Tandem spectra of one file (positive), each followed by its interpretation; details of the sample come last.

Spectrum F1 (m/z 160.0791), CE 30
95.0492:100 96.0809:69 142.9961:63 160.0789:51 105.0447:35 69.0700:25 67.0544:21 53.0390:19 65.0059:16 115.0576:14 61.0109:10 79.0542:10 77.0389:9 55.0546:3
Tentatively 6-methylsulfinylhexanenitrile, C[S+]([O-])CCCCCC#N (C7H13NOS, [M+H]+). tR 13.2 min.
Fragment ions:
  53.0390 = C4H5+ (loss of C3H9NOS)
  61.0109 = C2H5S+ (loss of C5H9NO)
  65.0059 = CH5OS+ (loss of C6H9N)
  67.0544 = C5H7+ (loss of C2H7NOS)
  69.0700 = C5H9+ (loss of C2H5NOS)
  77.0389 = C6H5+ (loss of CH9NOS)
  79.0542 = C6H7+ (loss of CH7NOS)
  95.0492 = C6H7O+ (loss of CH7NS)
  96.0809 = C6H10N+ (loss of CH4OS)
  115.0576 = C6H11S+ (loss of CH3NO)
  160.0789 = C7H14NOS+ (precursor)
Ranked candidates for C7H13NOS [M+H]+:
  6-methylsulfinylhexanenitrile, C[S+]([O-])CCCCCC#N: 52%
  6-(methylthio)hexanenitrile oxide, CSCCCCCC#[N+][O-]: 7%
  not listed: 41%

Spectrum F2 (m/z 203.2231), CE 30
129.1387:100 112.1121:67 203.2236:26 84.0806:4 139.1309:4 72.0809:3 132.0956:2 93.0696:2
Tentatively Spermine, NCCCNCCCCNCCCN (C10H26N4, [M+H]+). tR 13.2 min.
Fragment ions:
  84.0806 = C5H10N+ (loss of C5H17N3)
  129.1387 = C7H17N2+ (loss of C3H10N2)
  203.2236 = C10H27N4+ (precursor)
Ranked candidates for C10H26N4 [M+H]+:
  Spermine, NCCCNCCCCNCCCN: 67%
  not listed: 33%

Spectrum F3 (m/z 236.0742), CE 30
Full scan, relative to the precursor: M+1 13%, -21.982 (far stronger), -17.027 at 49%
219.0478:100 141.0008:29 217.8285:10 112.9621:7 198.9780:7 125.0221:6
Likely Diphenylsulfone, O=S(=O)(c1ccccc1)c1ccccc1 or a close isomer (C12H10O2S, [M+NH4]+). tR 13.2 min.
Fragment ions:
  141.0008 = C6H5O2S+ (loss of C6H9N)
  219.0478 = C12H11O2S+ (loss of NH3)
Ranked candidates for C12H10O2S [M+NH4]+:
  Diphenylsulfone, O=S(=O)(c1ccccc1)c1ccccc1: 42%
  not listed: 58%

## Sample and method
Species: Arabidopsis thaliana
Instrument: Thermo Q Exactive HF hybrid Orbitrap
Material: plant tissue
Method: HILIC amide, positive mode
Dataset: Arabidopsis Nit1 knockout metabolomics
